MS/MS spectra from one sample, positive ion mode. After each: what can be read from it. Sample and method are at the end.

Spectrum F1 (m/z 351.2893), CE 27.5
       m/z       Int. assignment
   55.0552         28    C4H7+
   57.0708         23    C4H9+
   67.0551         33    C5H7+
   68.9979         30   C3HO2+
   69.0707         29    C5H9+
   71.0863         11   C5H11+
   79.0550         17    C6H7+
   81.0706         30    C6H9+
   83.0862         11   C6H11+
   87.0084         19  C3H3O3+
   93.0705         11    C7H9+
   95.0860         18   C7H11+
  111.0079         20  C5H3O3+
  113.0236         10  C5H5O3+
  126.0312         27 C6H6O3+•
  127.0391         14  C6H7O3+
  139.0388         16  C7H7O3+
  197.1182         10 C11H17O3+ loss of C11H22
  211.1325         13 C12H19O3+ loss of C10H20
  225.1487         13 C13H21O3+ loss of C9H18
  239.1634         11
  351.2893       1000 precursor
Tentatively 4-hydroxy-6-heptadecylpyran-2-one, CCCCCCCCCCCCCCCCCc1cc(O)cc(=O)o1 or a related isomer (C22H38O3, [M+H]+). Likely class: Pyrans.
Chance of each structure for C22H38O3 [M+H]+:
- 0.65 4-hydroxy-6-heptadecylpyran-2-one, CCCCCCCCCCCCCCCCCc1cc(O)cc(=O)o1
- 0.35 none of these

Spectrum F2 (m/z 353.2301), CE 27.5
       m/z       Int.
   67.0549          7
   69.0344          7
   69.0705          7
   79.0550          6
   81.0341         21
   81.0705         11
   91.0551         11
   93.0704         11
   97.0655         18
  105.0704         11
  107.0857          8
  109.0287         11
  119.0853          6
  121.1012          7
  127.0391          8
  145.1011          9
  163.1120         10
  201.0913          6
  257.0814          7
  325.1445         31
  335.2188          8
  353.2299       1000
Low-mass fragments fit 145.1011 C11H13+, 127.0391 C6H7O3+, 121.1012 C9H13+, 109.0287 C6H5O2+, 107.0857 C8H11+, 105.0704 C8H9+, 97.0655 C6H9O+, 93.0704 C7H9+, 81.0705 C6H9+, 81.0341 C5H5O+, 79.0550 C6H7+, 69.0705 C5H9+, 67.0549 C5H7+.

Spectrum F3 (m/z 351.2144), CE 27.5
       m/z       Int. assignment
   67.0551          6    C5H7+
   69.0345          5   C4H5O+
   91.0550         12    C7H7+
   93.0701          8    C7H9+
  109.1012         11   C8H13+
  119.0857          8   C9H11+
  167.9243          6
  305.2126          5
  333.2039          6 C18H30NaO4+ loss of H2O
  351.2143       1000 precursor
Tentative composition C18H32NaO5+.

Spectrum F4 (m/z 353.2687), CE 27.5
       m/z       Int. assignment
   55.0551        155    C4H7+
   67.0551        949    C5H7+
   79.0549        384    C6H7+
   81.0706       1000    C6H9+
   91.0549        217    C7H7+
   93.0705        556    C7H9+
   95.0861        693   C7H11+
  105.0704        175    C8H9+
  107.0859        347   C8H11+
  109.1017        386   C8H13+
  119.0858        158   C9H11+
  121.1015        312   C9H13+
  123.1171        221   C9H15+
  131.0856        181  C10H11+
  135.1169        255  C10H15+
  145.1013        186  C11H13+
  149.1327        198  C11H17+
  159.1170        156 C12H15+ loss of C9H22O4
  173.1329        157 C13H17+ loss of C8H20O4
  243.2111        200 C18H27+ loss of C3H10O4
  261.2214        880 C18H29O+ loss of C3H8O3
  353.2706        198 precursor
A weak lead: MG 18:3, C21H36O4, [M+H]+.

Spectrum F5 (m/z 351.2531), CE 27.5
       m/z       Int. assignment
   67.0551        415    C5H7+
   79.0549        559    C6H7+
   81.0706        474    C6H9+
   91.0549        597    C7H7+
   93.0705        721    C7H9+
   95.0862        295   C7H11+
  105.0703        666    C8H9+
  107.0860        449   C8H11+
  119.0859        604   C9H11+
  121.1015        326   C9H13+
  131.0857        217  C10H11+
  133.1014        491  C10H13+
  135.1170        301  C10H15+
  145.1013        221  C11H13+
  147.1169        475  C11H15+
  149.1326        200  C11H17+
  159.1169        202 C12H15+ loss of C9H20O4
  161.1326        400 C12H17+ loss of C9H18O4
  175.1481        189 C13H19+ loss of C8H16O4
  241.1954        348 C18H25+ loss of C3H10O4
  259.2059       1000 C18H27O+ loss of C3H8O3
  351.2536        517 precursor
A weak lead: MG 18:4, C21H34O4, [M+H]+.

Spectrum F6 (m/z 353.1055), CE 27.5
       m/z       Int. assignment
   91.0549        290    C7H7+
  105.0704        415    C8H9+
  117.0703        236    C9H9+
  128.0623        343  C10H8+•
  129.0700        361   C10H9+
  131.0857        372  C10H11+
  141.0700        349   C11H9+
  143.0856        998  C11H11+
  145.1013        293  C11H13+
  154.0779        420 C12H10+•
  155.0856        241 C12H11+ loss of C5H10O6S
  169.1013       1000 C13H13+ loss of C4H8O6S
  171.0807        235 C12H11O+ loss of C5H10O5S
  171.1170        276 C13H15+ loss of C4H6O6S
  197.0963        506 C14H13O+ loss of C3H8O5S
  215.1069        866 C14H15O2+ loss of C3H6O4S
  225.0911        239 C15H13O2+ loss of C2H8O4S
  243.1030        542 C15H15O3+ loss of C2H6O3S
  261.0935        373
  289.0893        333 C16H17O3S+ loss of CH2O2 + H2O
  307.0998        349
  353.1044        240 precursor
Tentative composition C17H21O6S+.

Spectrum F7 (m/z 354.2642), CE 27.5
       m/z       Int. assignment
   55.0553         89    C4H7+
   62.0609       1000  C2H8NO+
   67.0551        219    C5H7+
   69.0707        144    C5H9+
   79.0551        222    C6H7+
   81.0707        219    C6H9+
   91.0548        150    C7H7+
   93.0704        204    C7H9+
   95.0862        115   C7H11+
   97.0654        207   C6H9O+
  105.0703        115    C8H9+
  107.0860        120   C8H11+
  119.0858        103   C9H11+
  121.1017        102   C9H13+
  210.1494        103 C12H20NO2+ loss of C8H16O2
  228.1598        122 C12H22NO3+ loss of C8H14O
  275.2006         99 C18H27O2+ loss of C2H9NO2
  294.2446         85 C18H32NO2+ loss of C2H4O2
  318.2431        128 C20H32NO2+ loss of 2 H2O
  326.1467        166
  336.2533        920 C20H34NO3+ loss of H2O
  354.2646        238 precursor
C20H36NO4+; most likely C20H35NO4 as [M+H]+. No structure assigned.

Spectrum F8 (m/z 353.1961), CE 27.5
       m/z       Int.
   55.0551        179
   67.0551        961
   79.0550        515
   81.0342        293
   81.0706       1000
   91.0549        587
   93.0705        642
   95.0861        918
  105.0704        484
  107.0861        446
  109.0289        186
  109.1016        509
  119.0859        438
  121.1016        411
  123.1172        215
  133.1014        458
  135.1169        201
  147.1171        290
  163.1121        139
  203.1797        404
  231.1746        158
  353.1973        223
Low-mass fragments fit 163.1121 C11H15O+, 147.1171 C11H15+, 135.1169 C10H15+, 133.1014 C10H13+, 123.1172 C9H15+, 121.1016 C9H13+, 119.0859 C9H11+, 109.1016 C8H13+, 109.0289 C6H5O2+, 107.0861 C8H11+, 105.0704 C8H9+, 95.0861 C7H11+, 93.0705 C7H9+, 91.0549 C7H7+, 81.0706 C6H9+, 81.0342 C5H5O+.

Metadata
Study organism: Helianthus annuus
MS platform: Q Exactive
Dataset: Reference metabolome of Helianthus annuus, several tissues, redundant spectra removed
